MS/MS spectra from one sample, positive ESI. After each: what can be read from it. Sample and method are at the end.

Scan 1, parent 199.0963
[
* 55.9349:18
* 59.0496:999 "C3H7O+"
* 74.0966:93
* 81.0336:118 "C5H5O+"
* 85.0649:28
* 88.9684:27
* 95.0491:107 "C6H7O+"
* 97.0283:28
* 97.0645:30
* 100.0756:30
* 106.9917:35
* 109.0284:187 "C6H5O2+ (loss of C4H10O2)"
* 113.0593:75 "C6H9O2+ (loss of C4H6O2)"
* 114.9715:29
* 125.0024:107
* 125.0598:56 "C7H9O2+ (loss of C3H6O2)"
* 125.9608:31
* 128.9507:168
* 135.9458:65
* 139.0387:29
* 140.0468:119 "C7H8O3+•"
* 141.0546:609 "C7H9O3+ (loss of C3H6O)"
* 146.9614:142
* 153.9559:34
* 158.0029:35
* 158.9611:42
* 176.0134:39
* 199.0964:874 "C10H15O4+ (precursor)"
]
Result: C10H15O4+; most likely C10H14O4 as [M+H]+. No structure assigned. A better scan would help confirm this. (p = 0.74). Retention 289 s.

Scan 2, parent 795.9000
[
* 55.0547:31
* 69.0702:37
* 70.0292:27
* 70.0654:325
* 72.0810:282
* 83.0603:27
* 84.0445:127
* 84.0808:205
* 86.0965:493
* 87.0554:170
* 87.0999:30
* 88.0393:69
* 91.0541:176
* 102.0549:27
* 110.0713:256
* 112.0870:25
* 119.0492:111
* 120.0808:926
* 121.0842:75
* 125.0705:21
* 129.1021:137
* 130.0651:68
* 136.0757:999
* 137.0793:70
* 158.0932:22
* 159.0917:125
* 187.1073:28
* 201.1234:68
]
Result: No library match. No confident formula. By mass alone: 159.0917 C10H11N2+, 130.0651 C9H8N+, 120.0808 C8H10N+, 91.0541 C7H7+, 88.0393 C3H6NO2+, 87.0554 C3H7N2O+, 86.0965 C5H12N+, 84.0808 C5H10N+, 84.0445 C4H6NO+, 72.0810 C4H10N+, 70.0654 C4H8N+. Retention 272 s.

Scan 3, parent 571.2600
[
* 81.0333:69 "C5H5O+"
* 85.0286:167 "C4H5O2+"
* 95.0493:206 "C6H7O+"
* 99.0441:229 "C5H7O2+"
* 108.8544:44
* 125.0598:92 "C7H9O2+"
* 141.0541:107 "C7H9O3+"
* 150.8241:50
* 155.0703:999 "C8H11O3+"
* 162.0452:51
* 173.0811:79 "C8H13O4+"
* 220.2353:48
* 262.0791:40
* 303.8261:58
]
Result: Best ion formula, uncertain: C24H43O15+. (p = 0.82). Retention 272 s.

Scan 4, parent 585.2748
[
* 59.0495:56 "C3H7O+"
* 75.0443:91 "C3H7O2+"
* 95.0490:89 "C6H7O+"
* 99.0440:201 "C5H7O2+"
* 125.0599:100 "C7H9O2+"
* 141.0545:115 "C7H9O3+"
* 153.9225:55
* 155.0701:999 "C8H11O3+"
* 173.0815:65 "C8H13O4+"
* 257.9626:65
* 415.1254:58
]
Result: C25H45O15+; most likely C25H44O15 as [M+H]+. No structure assigned. (p = 0.75). Retention 287 s.

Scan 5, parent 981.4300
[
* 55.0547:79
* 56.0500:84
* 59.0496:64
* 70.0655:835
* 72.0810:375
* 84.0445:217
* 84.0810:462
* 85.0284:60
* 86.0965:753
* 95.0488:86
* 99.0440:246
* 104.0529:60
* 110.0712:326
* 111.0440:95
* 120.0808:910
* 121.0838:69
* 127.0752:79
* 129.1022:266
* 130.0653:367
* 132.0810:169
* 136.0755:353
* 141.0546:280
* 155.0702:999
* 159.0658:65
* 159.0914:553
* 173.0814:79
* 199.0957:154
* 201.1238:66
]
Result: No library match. No confident formula. By mass alone: 159.0914 C10H11N2+, 132.0810 C9H10N+, 130.0653 C9H8N+, 120.0808 C8H10N+, 86.0965 C5H12N+, 85.0284 C4H5O2+, 84.0810 C5H10N+, 84.0445 C4H6NO+, 72.0810 C4H10N+, 70.0655 C4H8N+, 59.0496 C3H7O+, 56.0500 C3H6N+, 55.0547 C4H7+. Retention 290 s.

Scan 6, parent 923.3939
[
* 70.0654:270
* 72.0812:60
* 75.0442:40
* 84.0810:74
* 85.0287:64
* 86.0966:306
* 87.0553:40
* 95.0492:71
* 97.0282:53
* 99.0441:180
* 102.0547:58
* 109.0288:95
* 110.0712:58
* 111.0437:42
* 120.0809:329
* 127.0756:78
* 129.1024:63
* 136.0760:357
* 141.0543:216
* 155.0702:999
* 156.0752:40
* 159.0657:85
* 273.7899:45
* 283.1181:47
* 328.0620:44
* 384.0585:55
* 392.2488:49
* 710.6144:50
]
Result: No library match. No confident formula. By mass alone: 136.0760 C8H10NO+, 129.1024 C6H13N2O+, 127.0756 C7H11O2+, 120.0809 C8H10N+, 110.0712 C5H8N3+, 109.0288 C6H5O2+, 102.0547 C4H8NO2+, 86.0966 C5H12N+, 85.0287 C4H5O2+, 84.0810 C5H10N+, 72.0812 C4H10N+, 70.0654 C4H8N+. Retention 278 s.

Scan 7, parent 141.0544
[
* 53.0391:106 "C4H5+ (loss of C3H4O3)"
* 55.0183:41 "C3H3O+ (loss of C4H6O2)"
* 55.0547:27
* 56.9652:35
* 58.0657:19
* 71.0494:80 "C4H7O+ (loss of C3H2O2)"
* 72.9373:40
* 74.0966:123
* 81.0336:424 "C5H5O+ (loss of C2H4O2)"
* 83.0493:20
* 85.0648:41 "C5H9O+ (loss of C2O2)"
* 85.0760:53
* 90.9476:31
* 95.0491:18
* 97.0286:43 "C5H5O2+ (loss of C2H4O)"
* 98.0361:16
* 98.0713:32
* 109.0284:999 "C6H5O2+ (loss of CH4O)"
* 110.0314:30
* 111.0440:44 "C6H7O2+ (loss of CH2O)"
* 112.0868:83
* 113.0596:215 "C6H9O2+ (loss of CO)"
* 113.9636:97
* 114.0889:14
* 116.9728:29
* 118.9672:21
* 131.9742:57
* 141.0547:154 "C7H9O3+ (precursor)"
]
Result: C7H9O3+; most likely C7H8O3 as [M+H]+. No structure assigned. (p = 0.81). Retention 288 s.

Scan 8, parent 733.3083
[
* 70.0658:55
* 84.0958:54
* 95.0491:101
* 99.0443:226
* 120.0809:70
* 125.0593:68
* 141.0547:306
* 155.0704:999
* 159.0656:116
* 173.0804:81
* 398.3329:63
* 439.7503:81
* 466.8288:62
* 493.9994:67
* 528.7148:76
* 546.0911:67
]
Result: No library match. No confident formula. By mass alone: 155.0704 C8H11O3+, 120.0809 C8H10N+, 99.0443 C5H7O2+, 70.0658 C4H8N+. Retention 275 s.

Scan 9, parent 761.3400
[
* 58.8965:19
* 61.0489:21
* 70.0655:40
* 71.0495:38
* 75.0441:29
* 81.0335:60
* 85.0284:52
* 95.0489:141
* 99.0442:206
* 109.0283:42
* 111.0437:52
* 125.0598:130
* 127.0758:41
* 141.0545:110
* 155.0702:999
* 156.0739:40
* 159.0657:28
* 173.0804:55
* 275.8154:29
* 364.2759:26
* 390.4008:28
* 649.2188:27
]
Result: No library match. No confident formula. By mass alone: 99.0442 C5H7O2+, 85.0284 C4H5O2+. Retention 290 s.

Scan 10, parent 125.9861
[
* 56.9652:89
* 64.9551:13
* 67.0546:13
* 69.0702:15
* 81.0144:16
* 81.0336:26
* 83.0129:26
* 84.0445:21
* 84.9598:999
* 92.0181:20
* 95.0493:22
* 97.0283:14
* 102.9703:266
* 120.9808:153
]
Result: Probably not a sample metabolite as such: calcium adduct ion, CaC3H4NO2+. (p = 0.65). Retention 288 s.

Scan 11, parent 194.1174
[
* 58.0655:153 "C3H8N+"
* 59.0494:10
* 89.0598:22
* 99.1103:9
* 107.0493:15
* 109.9587:14
* 135.0440:464 "C8H7O2+ (loss of C3H9N)"
* 149.0599:16
* 149.8346:10
* 161.0499:10
* 170.9729:19
* 194.1174:999 "C11H16NO2+ (precursor)"
]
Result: [M]+ of C11H16NO2; best candidate, uncertain: (4-carboxyphenyl)methyl-trimethylazanium, C[N+](C)(C)Cc1ccc(C(=O)O)cc1. (p = 0.57). Retention 276 s.
Chance of each structure for C11H16NO2 [M]+: (4-carboxyphenyl)methyl-trimethylazanium, C[N+](C)(C)Cc1ccc(C(=O)O)cc1: 57%; (3-carboxyphenyl)methyl-trimethylazanium, C[N+](C)(C)Cc1cccc(C(=O)O)c1: 6%; other: 37%

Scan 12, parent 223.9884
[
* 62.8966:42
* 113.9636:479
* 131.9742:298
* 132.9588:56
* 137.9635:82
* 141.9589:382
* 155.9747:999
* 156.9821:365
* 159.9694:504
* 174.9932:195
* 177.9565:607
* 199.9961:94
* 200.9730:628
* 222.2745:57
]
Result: Reads as inorganic or metal-containing ion. (p = 0.80). Retention 273 s.

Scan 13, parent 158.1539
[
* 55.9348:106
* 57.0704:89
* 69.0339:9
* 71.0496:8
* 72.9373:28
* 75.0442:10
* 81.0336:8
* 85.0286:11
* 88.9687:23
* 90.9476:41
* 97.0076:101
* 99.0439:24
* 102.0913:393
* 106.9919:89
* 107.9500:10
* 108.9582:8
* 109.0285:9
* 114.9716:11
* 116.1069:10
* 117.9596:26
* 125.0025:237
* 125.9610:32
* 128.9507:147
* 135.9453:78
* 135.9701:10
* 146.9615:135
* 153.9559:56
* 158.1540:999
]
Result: C9H20NO+; most likely C9H19NO as [M+H]+. No structure assigned. Retention 272 s.

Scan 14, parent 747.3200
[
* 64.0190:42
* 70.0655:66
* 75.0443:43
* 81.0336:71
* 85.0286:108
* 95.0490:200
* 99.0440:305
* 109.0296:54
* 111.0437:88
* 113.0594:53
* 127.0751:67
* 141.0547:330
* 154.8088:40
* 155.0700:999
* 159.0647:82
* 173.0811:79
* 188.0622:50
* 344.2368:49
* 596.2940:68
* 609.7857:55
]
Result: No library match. No confident formula. By mass alone: 85.0286 C4H5O2+, 70.0655 C4H8N+. Retention 279 s.

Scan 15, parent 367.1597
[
* 69.0339:27
* 71.0493:28
* 73.9285:18
* 75.0442:169 "C3H7O2+"
* 81.0337:96 "C5H5O+"
* 85.0284:298 "C4H5O2+"
* 87.0440:82 "C4H7O2+"
* 90.9766:21
* 92.9421:20
* 95.0490:260 "C6H7O+"
* 97.0284:86 "C5H5O2+"
* 97.0649:37
* 99.0441:396 "C5H7O2+"
* 109.0284:299 "C6H5O2+"
* 111.0438:84 "C6H7O2+"
* 113.0600:76 "C6H9O2+"
* 119.0830:19
* 125.0599:136 "C7H9O2+"
* 127.0392:154 "C6H7O3+"
* 127.0752:93 "C7H11O2+"
* 141.0545:370 "C7H9O3+"
* 155.0703:999 "C8H11O3+"
* 156.0726:23
* 159.0648:136 "C7H11O4+"
* 173.0809:98 "C8H13O4+"
* 191.0911:25
* 255.1752:18
* 325.1696:33
]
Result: Best ion formula, uncertain: C15H27O10+. (p = 0.88). Retention 291 s.

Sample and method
Source: Homo sapiens
Acquired on: Q Exactive
Preparation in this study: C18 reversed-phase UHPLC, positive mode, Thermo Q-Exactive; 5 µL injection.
Time: 16:00
Method: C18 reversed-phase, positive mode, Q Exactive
Data set: SEED - - part 1 Jan 2018
